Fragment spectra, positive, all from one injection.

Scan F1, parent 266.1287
{92.049, 3%} {145.076, 2%} {195.092, 100%} [C13H11N2+ (C3H5NO lost)] {196.095, 18%} {238.131, 2%} {266.128, 30%} [C16H16N3O+ (precursor)]
Best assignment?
C16H16N3O+; most likely C16H15N3O as [M+H]+. No structure assigned. RT 207 s.

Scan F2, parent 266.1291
{92.050, 4%} {93.051, 1%} {117.046, 1%} {120.079, 1%} {145.076, 1%} {168.081, 3%} {195.091, 100%} [C13H11N2+ (C3H5NO lost)] {196.094, 12%} {197.097, 2%} {266.128, 23%} [C16H16N3O+ (precursor)]
What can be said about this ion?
C16H16N3O+; most likely C16H15N3O as [M+H]+. No structure assigned. RT 208 s.

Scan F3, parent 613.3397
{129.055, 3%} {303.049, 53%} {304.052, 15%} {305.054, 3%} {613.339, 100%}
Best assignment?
Ion formula C26H54NaO14+; adduct and structure open. This ion alone may not settle the call. RT 242 s.

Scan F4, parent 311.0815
{92.050, 8%} [C6H6N+ (piece *c1ccc(N)cc1)] {99.058, 2%} {108.044, 51%} [C6H6NO+] {127.052, 6%} [C5H7N2O2+ (C7H8N2O2S lost)] {140.045, 2%} {141.054, 7%} [C7H9O3+ (C5H6N4OS lost)] {154.061, 12%} [C6H8N3O2+ (piece *Nc1cc(OC)nc(OC)n1)] {155.069, 9%} [C8H11O3+ (C4H4N4OS lost)] {156.011, 40%} [C6H6NO2S+ (piece *S(=O)(=O)c1ccc(N)cc1)] {156.076, 100%} [C6H10N3O2+ (piece *Nc1cc(OC)nc(OC)n1)] {157.011, 5%} {157.078, 10%} {173.058, 14%} {195.094, 3%} {218.023, 12%} [C6H8N3O4S+ (piece *S(=O)(=O)Nc1cc(OC)nc(OC)n1)] {230.079, 10%} {245.104, 13%} [C12H13N4O2+ (H2O2S lost)] {311.081, 17%} [C12H15N4O4S+ (precursor)]
What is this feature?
[M+H]+ of C12H14N4O4S, probably Sulfadimethoxine, COc1cc(NS(=O)(=O)c2ccc(N)cc2)nc(OC)n1. Class: Benzene and substituted derivatives. RT 285 s.
Candidates for C12H14N4O4S [M+H]+, with the chance of each: Sulfadimethoxine, COc1cc(NS(=O)(=O)c2ccc(N)cc2)nc(OC)n1, p=78%; sulphamoprine, COc1cc(OC)nc(NS(=O)(=O)c2ccc(N)cc2)n1, p=9%; Sulfadoxine, COc1ncnc(NS(=O)(=O)c2ccc(N)cc2)c1OC, p=5%; other, p=8%

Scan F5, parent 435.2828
{93.046, 4%} [C5H5N2+] {107.086, 6%} [C8H11+] {121.040, 21%} [C6H5N2O+] {125.095, 15%} [C8H13O+] {132.082, 4%} {135.118, 4%} {139.050, 100%} [C6H7N2O2+] {140.055, 8%} {141.055, 3%} {153.088, 4%} {171.098, 5%} {391.290, 4%} {417.274, 18%} [C24H37N2O4+ (H2O lost)] {418.279, 7%} {435.285, 38%} [C24H39N2O5+ (precursor)]
Identity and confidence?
C24H39N2O5+; most likely C24H38N2O5 as [M+H]+. No structure assigned. RT 381 s.
Candidates for C24H38N2O5 [M+H]+, with the chance of each: O=C(O)CCCCCCCCCCCCCCCCC(=O)Nc1ncccc1C(=O)O (in silico), p=11%; other, p=89%

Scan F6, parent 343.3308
{255.231, 11%} [C16H31O2+ (C4H12N2 lost)] {256.234, 5%} {282.279, 100%} [C18H36NO+ (C2H7NO lost)] {283.283, 20%} {326.304, 11%} [C20H40NO2+ (NH3 lost)] {327.306, 3%} {343.332, 2%} [C20H43N2O2+ (precursor)]
Which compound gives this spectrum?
C20H43N2O2+; most likely C20H42N2O2 as [M+H]+. No structure assigned. RT 453 s.
Candidates for C20H42N2O2 [M+H]+, with the chance of each: N-[2-(2-hydroxyethylamino)ethyl]hexadecanamide, CCCCCCCCCCCCCCCC(=O)NCCNCCO, p=30%; CCCCCCCCCCCCCCCC(=O)N(CCN)CCO (in silico), p=9%; other, p=61%

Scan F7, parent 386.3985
{106.088, 5%} [C4H12NO2+] {202.213, 3%} {228.232, 15%} [C14H30NO+ (C10H22O lost)] {229.235, 4%} {244.228, 4%} [C14H30NO2+ (C10H22 lost)] {246.242, 57%} [C14H32NO2+ (C10H20 lost)] {247.247, 12%} {248.253, 5%} {310.347, 5%} [C21H44N+ (C3H8O2 lost)] {342.371, 7%} [C22H48NO+ (C2H4O lost)] {386.399, 100%} [C24H52NO2+ (precursor)]
What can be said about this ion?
Likely didecyl-bis(2-hydroxyethyl)azanium, CCCCCCCCCC[N+](CCO)(CCO)CCCCCCCCCC or a close isomer (C24H52NO2, [M]+). Class: Organonitrogen compounds. RT 497 s.
Candidates for C24H52NO2 [M]+, with the chance of each: didecyl-bis(2-hydroxyethyl)azanium, CCCCCCCCCC[N+](CCO)(CCO)CCCCCCCCCC, p=73%; other, p=27%

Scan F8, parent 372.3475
{264.269, 5%} {283.263, 100%} [C18H35O2+ (C4H11NO lost)] {284.267, 20%} {310.309, 49%} [C20H40NO+ (C2H6O2 lost)] {311.316, 17%} {312.314, 3%} {354.334, 8%} [C22H44NO2+ (H2O lost)] {372.349, 8%} [C22H46NO3+ (precursor)]
Identity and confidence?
C22H46NO3+; most likely C22H45NO3 as [M+H]+. No structure assigned. RT 499 s.
Candidates for C22H46NO3 [M]+, with the chance of each: 2-hexadecanoyloxyethyl-(2-hydroxyethyl)-dimethylazanium, CCCCCCCCCCCCCCCC(=O)OCC[N+](C)(C)CCO, p=11%; other, p=89%

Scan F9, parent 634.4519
{121.065, 19%} [C8H9O+] {133.085, 63%} {147.080, 22%} [C10H11O+] {165.091, 29%} [C10H13O2+] {175.097, 12%} [C8H15O4+] {177.113, 31%} {209.116, 22%} [C12H17O3+] {221.140, 13%} {247.204, 100%} [C17H27O+] {248.211, 12%} {273.218, 15%} {291.233, 86%} [C19H31O2+] {292.231, 16%} {335.260, 16%} [C21H35O3+] {491.285, 15%} [C24H43O10+ (C9H21N lost)] {617.430, 27%} [C33H61O10+ (NH3 lost)] {618.430, 14%} {634.449, 22%} [C33H64NO10+ (precursor)]
What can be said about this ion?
Tentatively Nonoxynol-9, CCCCCCCCCc1ccc(OCCOCCOCCOCCOCCOCCOCCOCCOCCO)cc1 (C33H60O10, [M+NH4]+). Class: Phenol ethers. RT 501 s.
Candidates for C33H60O10 [M+NH4]+, with the chance of each: Nonoxynol-9, CCCCCCCCCc1ccc(OCCOCCOCCOCCOCCOCCOCCOCCOCCO)cc1, p=53%; CCC(C)CCC(CC)c1ccc(OCCOCCOCCOCCOCCOCCOCCOCCOCCO)cc1, p=7%; CCC(C)CC(C)(CC)c1ccc(OCCOCCOCCOCCOCCOCCOCCOCCOCCO)cc1, p=6%; CCCCCCC(C)(C)c1ccc(OCCOCCOCCOCCOCCOCCOCCOCCOCCO)cc1, p=5%; other, p=29%

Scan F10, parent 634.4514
{121.064, 25%} [C8H9O+] {133.086, 74%} {147.080, 14%} [C10H11O+] {165.091, 27%} [C10H13O2+] {175.099, 10%} {177.112, 40%} {209.116, 15%} [C12H17O3+] {211.134, 10%} [C12H19O3+] {221.138, 14%} [C10H21O5+] {247.205, 92%} [C17H27O+] {248.209, 17%} {291.232, 100%} [C19H31O2+] {292.234, 13%} {335.255, 15%} [C21H35O3+] {491.282, 12%} [C24H43O10+ (C9H21N lost)] {617.424, 32%} [C33H61O10+ (NH3 lost)] {618.423, 14%} [C32H60NO10+ (CH4 lost)] {634.446, 19%} [C33H64NO10+ (precursor)]
Annotation?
Tentatively Nonoxynol-9, CCCCCCCCCc1ccc(OCCOCCOCCOCCOCCOCCOCCOCCOCCO)cc1 (C33H60O10, [M+NH4]+). Class: Phenol ethers. RT 502 s.
Candidates for C33H60O10 [M+NH4]+, with the chance of each: Nonoxynol-9, CCCCCCCCCc1ccc(OCCOCCOCCOCCOCCOCCOCCOCCOCCO)cc1, p=53%; CCC(C)CCC(CC)c1ccc(OCCOCCOCCOCCOCCOCCOCCOCCOCCO)cc1, p=7%; CCC(C)CC(C)(CC)c1ccc(OCCOCCOCCOCCOCCOCCOCCOCCOCCO)cc1, p=6%; CCCCCCC(C)(C)c1ccc(OCCOCCOCCOCCOCCOCCOCCOCCOCCO)cc1, p=5%; other, p=29%

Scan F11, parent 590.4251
{121.065, 34%} [C8H9O+] {133.086, 67%} {147.081, 14%} [C10H11O+] {163.111, 12%} [C11H15O+] {165.091, 41%} [C10H13O2+] {177.112, 40%} {209.116, 20%} [C12H17O3+] {221.137, 14%} {247.204, 100%} [C17H27O+] {248.208, 20%} {273.219, 9%} [C19H29O+] {291.232, 95%} [C19H31O2+] {292.235, 24%} {335.258, 15%} {447.259, 20%} [C22H39O9+ (C9H21N lost)] {573.399, 38%} [C31H57O9+ (NH3 lost)] {574.396, 17%} [C30H56NO9+ (CH4 lost)] {590.424, 19%} [C31H60NO9+ (precursor)]
What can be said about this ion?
[M+NH4]+ of C31H56O9; a weak lead is CCCCCCCCCc1ccc(OCCOCCOCCOCCOCCOCCOCCOCCO)cc1 or something close to it. RT 503 s.
Candidates for C31H56O9 [M+NH4]+, with the chance of each: CCCCCCC(C)(C)c1ccc(OCCOCCOCCOCCOCCOCCOCCOCCO)cc1, p=19%; CCCCCCCCCc1ccc(OCCOCCOCCOCCOCCOCCOCCOCCO)cc1, p=19%; other, p=62%

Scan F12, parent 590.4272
{121.064, 31%} [C8H9O+] {133.086, 46%} {147.080, 21%} [C10H11O+] {149.096, 9%} [C10H13O+] {165.091, 40%} [C10H13O2+] {177.112, 35%} {209.117, 16%} [C12H17O3+] {247.205, 94%} [C17H27O+] {248.208, 15%} {265.164, 8%} [C12H25O6+] {273.223, 10%} [C19H29O+] {291.232, 100%} [C19H31O2+] {292.233, 18%} {335.257, 15%} {447.257, 17%} [C22H39O9+ (C9H21N lost)] {573.399, 26%} [C31H57O9+ (NH3 lost)] {574.403, 8%} {590.420, 11%} [C31H60NO9+ (precursor)]
What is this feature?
[M+NH4]+ of C31H56O9; a weak lead is CCCCCCCCCc1ccc(OCCOCCOCCOCCOCCOCCOCCOCCO)cc1 or something close to it. Class: Benzene and substituted derivatives. RT 505 s.
Candidates for C31H56O9 [M+NH4]+, with the chance of each: CCCCCCC(C)(C)c1ccc(OCCOCCOCCOCCOCCOCCOCCOCCO)cc1, p=19%; CCCCCCCCCc1ccc(OCCOCCOCCOCCOCCOCCOCCOCCO)cc1, p=19%; other, p=62%

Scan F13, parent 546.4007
{121.065, 49%} [C8H9O+] {133.086, 62%} {147.080, 27%} [C10H11O+] {149.096, 9%} [C10H13O+] {165.091, 47%} [C10H13O2+] {177.113, 31%} {178.115, 9%} {209.117, 38%} [C12H17O3+] {247.205, 100%} [C17H27O+] {248.210, 18%} {291.233, 94%} [C19H31O2+] {292.235, 21%} {315.180, 10%} [C16H27O6+] {335.256, 12%} {403.231, 29%} [C20H35O8+ (C9H21N lost)] {404.233, 8%} {529.374, 21%} [C29H53O8+ (NH3 lost)] {530.376, 14%}
Annotation?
[M+NH4]+ of C29H52O8; a weak lead is CCCCCCCCCc1ccc(OCCOCCOCCOCCOCCOCCOCCO)cc1 or something close to it. RT 505 s.
Candidates for C29H52O8 [M+NH4]+, with the chance of each: CCCCCCCCCc1ccc(OCCOCCOCCOCCOCCOCCOCCO)cc1, p=21%; CCCCCCC(C)(C)c1ccc(OCCOCCOCCOCCOCCOCCOCCO)cc1, p=17%; other, p=62%

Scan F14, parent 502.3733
{121.065, 85%} [C8H9O+] {133.085, 42%} {147.081, 21%} [C10H11O+] {149.096, 18%} [C10H13O+] {163.108, 8%} {165.091, 53%} [C10H13O2+] {166.092, 8%} {177.109, 30%} {209.117, 27%} [C12H17O3+] {247.205, 100%} [C17H27O+] {248.208, 31%} {271.151, 10%} {291.231, 97%} {292.233, 18%} {315.186, 13%} {359.206, 49%} [C18H31O7+ (C9H21N lost)] {360.208, 10%} {485.349, 10%} [C27H49O7+ (NH3 lost)]
Identity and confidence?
[M+NH4]+ of C27H48O7; a weak lead is CCCCCCCCCc1ccc(OCCOCCOCCOCCOCCOCCO)cc1 or something close to it. Class: Benzene and substituted derivatives. RT 506 s.
Candidates for C27H48O7 [M+NH4]+, with the chance of each: CCCCCCCCCc1ccc(OCCOCCOCCOCCOCCOCCO)cc1, p=37%; CCCCCCC(C)(C)c1ccc(OCCOCCOCCOCCOCCOCCO)cc1, p=29%; CCC(C)CCC(CC)c1ccc(OCCOCCOCCOCCOCCOCCO)cc1, p=4%; other, p=30%

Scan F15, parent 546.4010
{121.065, 48%} [C8H9O+] {133.086, 53%} {147.080, 34%} [C10H11O+] {149.096, 10%} [C10H13O+] {163.112, 13%} [C11H15O+] {165.091, 59%} [C10H13O2+] {177.112, 43%} {191.105, 11%} [C12H15O2+] {209.116, 25%} [C12H17O3+] {221.137, 9%} {247.205, 100%} [C17H27O+] {248.209, 22%} {253.144, 11%} [C14H21O4+] {291.231, 100%} [C19H31O2+] {292.234, 25%} {403.232, 40%} [C20H35O8+ (C9H21N lost)] {404.236, 11%} {529.372, 30%} [C29H53O8+ (NH3 lost)]
Which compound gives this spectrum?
[M+NH4]+ of C29H52O8; a weak lead is CCCCCCCCCc1ccc(OCCOCCOCCOCCOCCOCCOCCO)cc1 or something close to it. RT 508 s.
Candidates for C29H52O8 [M+NH4]+, with the chance of each: CCCCCCCCCc1ccc(OCCOCCOCCOCCOCCOCCOCCO)cc1, p=21%; CCCCCCC(C)(C)c1ccc(OCCOCCOCCOCCOCCOCCOCCO)cc1, p=17%; other, p=62%

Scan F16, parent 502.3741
{121.064, 84%} [C8H9O+] {133.086, 42%} {135.081, 9%} [C9H11O+] {147.080, 28%} [C10H11O+] {148.083, 9%} {163.111, 14%} [C11H15O+] {165.091, 70%} [C10H13O2+] {166.093, 15%} {177.111, 24%} {209.116, 32%} [C12H17O3+] {247.205, 100%} [C17H27O+] {248.206, 18%} {291.231, 73%} {292.233, 18%} {315.176, 17%} {359.206, 62%} [C18H31O7+ (C9H21N lost)] {360.206, 10%} {485.345, 14%} [C27H49O7+ (NH3 lost)]
Annotation?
[M+NH4]+ of C27H48O7; a weak lead is CCCCCCCCCc1ccc(OCCOCCOCCOCCOCCOCCO)cc1 or something close to it. RT 509 s.
Candidates for C27H48O7 [M+NH4]+, with the chance of each: CCCCCCCCCc1ccc(OCCOCCOCCOCCOCCOCCO)cc1, p=37%; CCCCCCC(C)(C)c1ccc(OCCOCCOCCOCCOCCOCCO)cc1, p=29%; CCC(C)CCC(CC)c1ccc(OCCOCCOCCOCCOCCOCCO)cc1, p=4%; other, p=30%

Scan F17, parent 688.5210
{113.131, 13%} [C8H17+] {117.089, 18%} [C6H13O2+] {133.086, 100%} {134.090, 18%} {169.195, 26%} [C12H25+] {175.099, 14%} {177.113, 54%} {213.220, 16%} [C14H29O+] {219.119, 12%} [C17H15+] {221.138, 18%} [C10H21O5+] {257.246, 20%} [C16H33O2+] {265.167, 14%} {301.273, 27%} [C18H37O3+] {309.190, 12%} [C14H29O7+] {371.226, 12%} [C16H35O9+] {671.490, 31%} [C34H71O12+ (NH3 lost)] {672.490, 16%} [C33H70NO12+ (CH4 lost)] {688.523, 35%} [C34H74NO12+ (precursor)]
What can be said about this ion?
[M+NH4]+ of C34H70O12; a weak lead is CCCCCCCCCCCCOCCOCCOCCOCCOCCOCCOCCOCCOCCOCCOCCO or something close to it. Class: Organooxygen compounds. RT 515 s.
Candidates for C34H70O12 [M+NH4]+, with the chance of each: CCCCCCCCCCCCOCCOCCOCCOCCOCCOCCOCCOCCOCCOCCOCCO, p=61%; other, p=39%

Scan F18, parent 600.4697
{113.131, 7%} [C8H17+] {117.090, 8%} [C6H13O2+] {133.086, 100%} {134.089, 7%} {169.195, 16%} [C12H25+] {175.097, 5%} [C8H15O4+] {177.112, 52%} {178.117, 6%} {213.220, 12%} [C14H29O+] {221.136, 14%} [C10H21O5+] {239.147, 5%} [C10H23O6+] {257.249, 19%} [C16H33O2+] {283.174, 6%} [C12H27O7+] {301.276, 13%} {415.253, 14%} [C18H39O10+ (C12H27N lost)] {583.438, 18%} [C30H63O10+ (NH3 lost)] {584.440, 9%} {600.468, 12%} [C30H66NO10+ (precursor)]
What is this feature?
[M+NH4]+ of C30H62O10; a weak lead is Polidocanol, CCCCCCCCCCCCOCCOCCOCCOCCOCCOCCOCCOCCOCCO or something close to it. Class: Organooxygen compounds. RT 518 s.
Candidates for C30H62O10 [M+NH4]+, with the chance of each: Polidocanol, CCCCCCCCCCCCOCCOCCOCCOCCOCCOCCOCCOCCOCCO, p=58%; other, p=42%

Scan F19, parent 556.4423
{117.091, 8%} [C6H13O2+] {133.086, 100%} {134.089, 8%} {169.194, 20%} [C12H25+] {175.095, 5%} [C8H15O4+] {177.112, 76%} {178.116, 7%} {213.220, 21%} [C14H29O+] {221.139, 19%} [C10H21O5+] {239.147, 10%} [C10H23O6+] {257.247, 22%} [C16H33O2+] {258.252, 9%} {265.160, 5%} {301.272, 17%} [C18H37O3+] {371.226, 15%} [C16H35O9+ (C12H27N lost)] {539.416, 28%} [C28H59O9+ (NH3 lost)] {540.411, 12%} [C27H58NO9+ (CH4 lost)] {556.438, 6%} [C28H62NO9+ (precursor)]
Annotation?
[M+NH4]+ of C28H58O9; a weak lead is Octaethylene glycol monododecyl ether, CCCCCCCCCCCCOCCOCCOCCOCCOCCOCCOCCOCCO or something close to it. Class: Organooxygen compounds. RT 518 s.
Candidates for C28H58O9 [M+NH4]+, with the chance of each: Octaethylene glycol monododecyl ether, CCCCCCCCCCCCOCCOCCOCCOCCOCCOCCOCCOCCO, p=60%; other, p=40%

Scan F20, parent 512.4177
{117.090, 8%} [C6H13O2+] {133.086, 100%} {134.089, 6%} {169.195, 26%} [C12H25+] {177.112, 69%} {178.116, 12%} {213.220, 15%} [C14H29O+] {221.137, 11%} [C10H21O5+] {239.147, 8%} [C10H23O6+] {257.247, 21%} [C16H33O2+] {258.250, 5%} {283.176, 12%} [C12H27O7+] {301.270, 9%} {327.202, 28%} [C14H31O8+ (C12H27N lost)] {328.202, 7%} {407.340, 6%} {495.385, 27%} [C26H55O8+ (NH3 lost)] {496.393, 9%}
What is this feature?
[M+NH4]+ of C26H54O8; a weak lead is Dodecylheptaglycol, CCCCCCCCCCCCOCCOCCOCCOCCOCCOCCOCCO or something close to it. Class: Organooxygen compounds. RT 521 s.
Candidates for C26H54O8 [M+NH4]+, with the chance of each: Dodecylheptaglycol, CCCCCCCCCCCCOCCOCCOCCOCCOCCOCCOCCO, p=64%; other, p=36%

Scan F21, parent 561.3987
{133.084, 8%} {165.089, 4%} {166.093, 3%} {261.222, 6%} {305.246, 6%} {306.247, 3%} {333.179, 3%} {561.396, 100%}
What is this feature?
Best ion formula, uncertain: C28H58NaO9+. This scan alone may not settle the call. RT 527 s.

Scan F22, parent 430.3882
{293.139, 1%} {311.294, 100%} [C20H39O2+ (C5H13NO2 lost)] {312.297, 17%} {313.298, 3%} {428.212, 2%} {430.387, 7%} [C25H52NO4+ (precursor)]
Identity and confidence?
[M]+ of C25H52NO4; a weak lead is bis(2-hydroxyethyl)-methyl-(2-octadecanoyloxyethyl)azanium, CCCCCCCCCCCCCCCCCC(=O)OCC[N+](C)(CCO)CCO or something close to it. RT 532 s.
Candidates, with the chance of each: bis(2-hydroxyethyl)-methyl-(2-octadecanoyloxyethyl)azanium, CCCCCCCCCCCCCCCCCC(=O)OCC[N+](C)(CCO)CCO as [M]+, p=62%; 2-(2-prop-2-enoxyethoxy)ethyl octadecanoate, C=CCOCCOCCOC(=O)CCCCCCCCCCCCCCCCC as [M+NH4]+, p=4%; 2-[2-[2-(methylamino)ethoxy]ethoxy]ethyl octadecanoate, CCCCCCCCCCCCCCCCCC(=O)OCCOCCOCCNC as [M+H]+, p=3%; other, p=31%

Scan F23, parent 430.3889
{121.062, 3%} {293.137, 3%} {311.294, 100%} [C20H39O2+ (C5H13NO2 lost)] {312.296, 24%} {313.301, 3%} {428.212, 2%} {430.387, 8%} [C25H52NO4+ (precursor)]
Identity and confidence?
[M]+ of C25H52NO4; a weak lead is bis(2-hydroxyethyl)-methyl-(2-octadecanoyloxyethyl)azanium, CCCCCCCCCCCCCCCCCC(=O)OCC[N+](C)(CCO)CCO or something close to it. RT 534 s.
Candidates, with the chance of each: bis(2-hydroxyethyl)-methyl-(2-octadecanoyloxyethyl)azanium, CCCCCCCCCCCCCCCCCC(=O)OCC[N+](C)(CCO)CCO as [M]+, p=62%; 2-(2-prop-2-enoxyethoxy)ethyl octadecanoate, C=CCOCCOCCOC(=O)CCCCCCCCCCCCCCCCC as [M+NH4]+, p=4%; 2-[2-[2-(methylamino)ethoxy]ethoxy]ethyl octadecanoate, CCCCCCCCCCCCCCCCCC(=O)OCCOCCOCCNC as [M+H]+, p=3%; other, p=31%

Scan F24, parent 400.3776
{311.293, 100%} [C20H39O2+ (C4H11NO lost)] {312.296, 20%} {313.302, 3%} {338.343, 1%} {341.306, 1%} {400.377, 14%} [C24H50NO3+ (precursor)]
Identity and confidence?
[M]+ of C24H50NO3; a weak lead is 2-hydroxyethyl-dimethyl-(2-octadecanoyloxyethyl)azanium, CCCCCCCCCCCCCCCCCC(=O)OCC[N+](C)(C)CCO or something close to it. RT 544 s.
Candidates for C24H50NO3 [M]+, with the chance of each: 2-hydroxyethyl-dimethyl-(2-octadecanoyloxyethyl)azanium, CCCCCCCCCCCCCCCCCC(=O)OCC[N+](C)(C)CCO, p=59%; other, p=41%

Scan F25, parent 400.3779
{311.294, 100%} [C20H39O2+ (C4H11NO lost)] {312.297, 31%} {313.300, 3%} {341.304, 2%} {400.378, 12%} [C24H50NO3+ (precursor)]
Best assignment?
[M]+ of C24H50NO3; a weak lead is 2-hydroxyethyl-dimethyl-(2-octadecanoyloxyethyl)azanium, CCCCCCCCCCCCCCCCCC(=O)OCC[N+](C)(C)CCO or something close to it. RT 547 s.
Candidates for C24H50NO3 [M]+, with the chance of each: 2-hydroxyethyl-dimethyl-(2-octadecanoyloxyethyl)azanium, CCCCCCCCCCCCCCCCCC(=O)OCC[N+](C)(C)CCO, p=59%; other, p=41%

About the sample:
Organism listed for the study: Homo sapiens
MS platform: maXis
Health: no asthma
Material: child mattress dust
Dataset: Mattress Dust
